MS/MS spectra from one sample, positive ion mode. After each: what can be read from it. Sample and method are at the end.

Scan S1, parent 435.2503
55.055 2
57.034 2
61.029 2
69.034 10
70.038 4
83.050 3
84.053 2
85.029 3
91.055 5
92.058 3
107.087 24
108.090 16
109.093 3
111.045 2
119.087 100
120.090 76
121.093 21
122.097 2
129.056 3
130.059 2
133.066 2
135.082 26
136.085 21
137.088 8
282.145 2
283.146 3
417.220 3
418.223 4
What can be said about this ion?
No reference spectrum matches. Formula: undetermined. Low-mass fragments fit 107.087 C8H11+. Observed at 6.8 min.

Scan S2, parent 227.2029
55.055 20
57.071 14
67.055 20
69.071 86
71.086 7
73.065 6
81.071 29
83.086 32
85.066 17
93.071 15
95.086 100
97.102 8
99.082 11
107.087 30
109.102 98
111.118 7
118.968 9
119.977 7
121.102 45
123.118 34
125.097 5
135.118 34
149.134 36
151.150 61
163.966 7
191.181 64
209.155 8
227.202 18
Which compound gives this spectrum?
Tentative composition C14H27O2+. This scan alone may not settle the call. Observed at 6.9 min.
Annotated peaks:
- 55.055 C4H7+
- 57.071 C4H9+
- 67.055 C5H7+
- 69.071 C5H9+
- 71.086 C5H11+
- 73.065 C4H9O+
- 81.071 C6H9+
- 83.086 C6H11+
- 85.066 C5H9O+
- 93.071 C7H9+
- 95.086 C7H11+
- 97.102 C7H13+
- 99.082 C6H11O+
- 107.087 C8H11+
- 109.102 C8H13+
- 111.118 C8H15+
- 121.102 C9H13+
- 123.118 C9H15+
- 125.097 C8H13O+
- 149.134 C11H17+ loss of C3H10O2
- 151.150 C11H19+ loss of C3H8O2
- 191.181 C14H23+ loss of 2 H2O
- 227.202 C14H27O2+ precursor

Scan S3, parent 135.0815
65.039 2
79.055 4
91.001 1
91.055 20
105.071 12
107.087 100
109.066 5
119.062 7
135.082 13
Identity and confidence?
C9H11O+; most likely C9H10O as [M+H]+. No structure assigned. This scan alone may not settle the call. Observed at 6.8 min.
Annotated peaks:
- 79.055 C6H7+ loss of C3H4O
- 91.055 C7H7+ loss of C2H4O
- 105.071 C8H9+ loss of CH2O
- 107.087 C8H11+ loss of CO
- 109.066 C7H9O+ loss of C2H2
- 135.082 C9H11O+ precursor
Structure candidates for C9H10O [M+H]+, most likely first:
- 3,4-Dimethylbenzaldehyde, Cc1ccc(C=O)cc1C: 11%
- 2,4-Dimethylbenzaldehyde, Cc1ccc(C=O)c(C)c1: 5%
- 3,5-Dimethylbenzaldehyde, Cc1cc(C)cc(C=O)c1: 3%
- none of these: 81%

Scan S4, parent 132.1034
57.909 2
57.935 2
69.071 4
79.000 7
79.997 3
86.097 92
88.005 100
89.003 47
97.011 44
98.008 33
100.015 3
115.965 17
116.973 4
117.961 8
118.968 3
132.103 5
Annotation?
Ion formula C6H14NO2+; adduct and structure open. This scan alone may not settle the call. Much of the strong signal is not assigned to this ion. Observed at 6.9 min.

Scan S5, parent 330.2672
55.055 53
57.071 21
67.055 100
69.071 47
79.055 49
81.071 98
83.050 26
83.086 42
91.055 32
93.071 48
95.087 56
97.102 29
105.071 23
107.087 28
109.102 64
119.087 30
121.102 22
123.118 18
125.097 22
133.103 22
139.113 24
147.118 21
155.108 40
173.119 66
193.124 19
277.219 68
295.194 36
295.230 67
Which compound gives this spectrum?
C18H36NO4+; most likely C18H32O4 as [M+NH4]+. No structure assigned. This scan alone may not settle the call. Observed at 6.8 min.
Annotated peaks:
- 55.055 C4H7+
- 57.071 C4H9+
- 67.055 C5H7+
- 69.071 C5H9+
- 79.055 C6H7+
- 81.071 C6H9+
- 83.050 C5H7O+
- 83.086 C6H11+
- 91.055 C7H7+
- 93.071 C7H9+
- 95.087 C7H11+
- 97.102 C7H13+
- 105.071 C8H9+
- 107.087 C8H11+
- 109.102 C8H13+
- 119.087 C9H11+
- 121.102 C9H13+
- 123.118 C9H15+
- 125.097 C8H13O+
- 133.103 C10H13+
- 139.113 C9H15O+
- 147.118 C11H15+
- 155.108 C9H15O2+
- 173.119 C9H17O3+
- 277.219 C18H29O2+ loss of 2 H2O + NH3
- 295.230 C18H31O3+ loss of H2O + NH3

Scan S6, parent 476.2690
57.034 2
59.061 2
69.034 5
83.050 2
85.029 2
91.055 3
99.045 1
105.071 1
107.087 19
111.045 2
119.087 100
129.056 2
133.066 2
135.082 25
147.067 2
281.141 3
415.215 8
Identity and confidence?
Tentative composition C26H38NO7+. Observed at 6.8 min.
Annotated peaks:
- 69.034 C4H5O+
- 107.087 C8H11+
- 119.087 C9H11+
- 135.082 C9H11O+
- 415.215 C24H31O6+ loss of C2H7NO

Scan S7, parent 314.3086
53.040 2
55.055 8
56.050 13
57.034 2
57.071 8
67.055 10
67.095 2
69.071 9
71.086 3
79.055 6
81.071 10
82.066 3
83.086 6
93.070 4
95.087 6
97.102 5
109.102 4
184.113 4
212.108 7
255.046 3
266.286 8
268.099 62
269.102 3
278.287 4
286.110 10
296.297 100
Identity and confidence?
Tentative composition C19H40NO2+. This scan alone may not settle the call. Observed at 6.9 min.
Annotated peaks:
- 55.055 C4H7+
- 56.050 C3H6N+
- 57.071 C4H9+
- 67.055 C5H7+
- 69.071 C5H9+
- 79.055 C6H7+
- 81.071 C6H9+
- 83.086 C6H11+
- 95.087 C7H11+
- 97.102 C7H13+
- 109.102 C8H13+
- 266.286 C18H36N+ loss of CH4O2
- 278.287 C19H36N+ loss of 2 H2O
- 296.297 C19H38NO+ loss of H2O

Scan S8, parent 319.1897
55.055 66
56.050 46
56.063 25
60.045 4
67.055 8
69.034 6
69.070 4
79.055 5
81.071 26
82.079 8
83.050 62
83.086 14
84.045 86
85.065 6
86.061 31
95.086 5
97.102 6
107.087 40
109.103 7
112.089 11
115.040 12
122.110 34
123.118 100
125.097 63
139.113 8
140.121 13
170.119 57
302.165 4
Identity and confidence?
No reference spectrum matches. Ranked ion formulas (unconfirmed): C14H27N2O6+, score 0.24. Low-mass fragments fit 123.118 C9H15+, 109.103 C8H13+, 107.087 C8H11+, 97.102 C7H13+, 86.061 C4H8NO+, 84.045 C4H6NO+, 83.086 C6H11+, 81.071 C6H9+, 79.055 C6H7+, 67.055 C5H7+, 56.050 C3H6N+, 55.055 C4H7+. Observed at 6.8 min.

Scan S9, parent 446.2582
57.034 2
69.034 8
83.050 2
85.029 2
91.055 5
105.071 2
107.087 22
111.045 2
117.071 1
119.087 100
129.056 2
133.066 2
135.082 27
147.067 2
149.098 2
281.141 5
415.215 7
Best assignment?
C25H36NO6+; most likely C25H32O6 as [M+NH4]+. No structure assigned. This scan alone may not settle the call. Observed at 6.8 min.
Annotated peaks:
- 69.034 C4H5O+
- 91.055 C7H7+
- 107.087 C8H11+
- 119.087 C9H11+
- 135.082 C9H11O+
- 281.141 C15H21O5+
- 415.215 C24H31O6+ loss of CH5N
Structure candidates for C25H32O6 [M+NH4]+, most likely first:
- Cc1ccc(C2OC(C(O)CO)C3OC(c4ccc(C)c(C)c4)OC(C)C3O2)cc1C: 11%
- Cc1ccc(C2OC3COC(c4ccc(C(C)C)cc4)OC3C(C(O)CO)O2)cc1C: 7%
- Cc1ccc(C2OCC3OC(c4ccc(C(C)C)cc4)OC(C(O)CO)C3O2)cc1C: 4%
- none of these: 78%

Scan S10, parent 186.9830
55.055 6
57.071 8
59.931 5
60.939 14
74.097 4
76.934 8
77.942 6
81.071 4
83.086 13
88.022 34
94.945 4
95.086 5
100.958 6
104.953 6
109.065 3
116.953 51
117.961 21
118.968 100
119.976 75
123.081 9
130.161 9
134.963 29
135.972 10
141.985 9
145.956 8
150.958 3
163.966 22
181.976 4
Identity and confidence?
Likely inorganic or metal-containing ion. Observed at 6.8 min.

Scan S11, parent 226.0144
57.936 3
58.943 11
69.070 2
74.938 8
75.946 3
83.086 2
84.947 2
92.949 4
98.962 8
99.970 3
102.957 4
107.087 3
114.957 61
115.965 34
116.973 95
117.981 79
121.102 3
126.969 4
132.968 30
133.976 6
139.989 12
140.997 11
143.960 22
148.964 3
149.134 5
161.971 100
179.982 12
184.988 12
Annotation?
Likely inorganic or metal-containing ion. Observed at 6.8 min.

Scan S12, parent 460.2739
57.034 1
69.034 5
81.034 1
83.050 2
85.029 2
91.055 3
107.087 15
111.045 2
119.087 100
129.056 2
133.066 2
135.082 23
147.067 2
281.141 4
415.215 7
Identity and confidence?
Tentative composition C26H38NO6+. This scan alone may not settle the call. Observed at 6.9 min.
Annotated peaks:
- 69.034 C4H5O+
- 107.087 C8H11+
- 119.087 C9H11+
- 135.082 C9H11O+
- 281.141 C15H21O5+
- 415.215 C24H31O6+ loss of C2H7N

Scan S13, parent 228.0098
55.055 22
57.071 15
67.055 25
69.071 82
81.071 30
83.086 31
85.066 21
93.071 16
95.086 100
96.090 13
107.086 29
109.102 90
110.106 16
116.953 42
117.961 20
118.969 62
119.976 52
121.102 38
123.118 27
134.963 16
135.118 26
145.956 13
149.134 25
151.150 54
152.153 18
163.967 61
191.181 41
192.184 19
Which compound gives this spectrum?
Likely inorganic or metal-containing ion. This scan alone may not settle the call. Observed at 6.9 min.

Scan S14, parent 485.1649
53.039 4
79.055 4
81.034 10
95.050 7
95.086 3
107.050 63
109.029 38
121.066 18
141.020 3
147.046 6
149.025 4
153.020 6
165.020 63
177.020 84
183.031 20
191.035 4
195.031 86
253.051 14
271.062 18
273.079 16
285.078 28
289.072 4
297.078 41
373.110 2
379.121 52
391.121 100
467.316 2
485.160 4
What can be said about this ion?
C29H25O7+; most likely C29H24O7 as [M+H]+. No structure assigned. Likely class: Diarylheptanoids. This scan alone may not settle the call. Observed at 6.7 min.
Annotated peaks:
- 53.039 C4H5+
- 79.055 C6H7+
- 81.034 C5H5O+
- 95.050 C6H7O+
- 107.050 C7H7O+
- 109.029 C6H5O2+
- 121.066 C8H9O+
- 147.046 C9H7O2+
- 149.025 C8H5O3+
- 153.020 C7H5O4+
- 165.020 C8H5O4+
- 177.020 C9H5O4+
- 183.031 C8H7O5+
- 191.035 C10H7O4+
- 195.031 C9H7O5+
- 253.051 C15H9O4+
- 271.062 C15H11O5+
- 273.079 C15H13O5+
- 285.078 C16H13O5+
- 289.072 C15H13O6+
- 297.078 C17H13O5+
- 379.121 C22H19O6+
- 391.121 C23H19O6+ loss of C6H6O
- 485.160 C29H25O7+ precursor

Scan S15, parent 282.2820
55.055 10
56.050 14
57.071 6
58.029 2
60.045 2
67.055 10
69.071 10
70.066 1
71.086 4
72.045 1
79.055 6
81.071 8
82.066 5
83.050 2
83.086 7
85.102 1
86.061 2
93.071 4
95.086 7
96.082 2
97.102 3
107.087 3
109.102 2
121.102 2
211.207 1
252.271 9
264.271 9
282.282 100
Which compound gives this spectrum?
Tentative composition C18H36NO+. This scan alone may not settle the call. Observed at 6.7 min.
Annotated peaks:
- 55.055 C4H7+
- 56.050 C3H6N+
- 57.071 C4H9+
- 58.029 C2H4NO+
- 60.045 C2H6NO+
- 67.055 C5H7+
- 69.071 C5H9+
- 70.066 C4H8N+
- 71.086 C5H11+
- 72.045 C3H6NO+
- 79.055 C6H7+
- 81.071 C6H9+
- 82.066 C5H8N+
- 83.050 C5H7O+
- 83.086 C6H11+
- 85.102 C6H13+
- 86.061 C4H8NO+
- 93.071 C7H9+
- 95.086 C7H11+
- 96.082 C6H10N+
- 97.102 C7H13+
- 107.087 C8H11+
- 109.102 C8H13+
- 121.102 C9H13+
- 211.207 C14H27O+ loss of C4H9N
- 252.271 C17H34N+ loss of CH2O
- 264.271 C18H34N+ loss of H2O
- 282.282 C18H36NO+ precursor

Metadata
Species: Mus musculus
Mass spectrometer: Q Exactive
Study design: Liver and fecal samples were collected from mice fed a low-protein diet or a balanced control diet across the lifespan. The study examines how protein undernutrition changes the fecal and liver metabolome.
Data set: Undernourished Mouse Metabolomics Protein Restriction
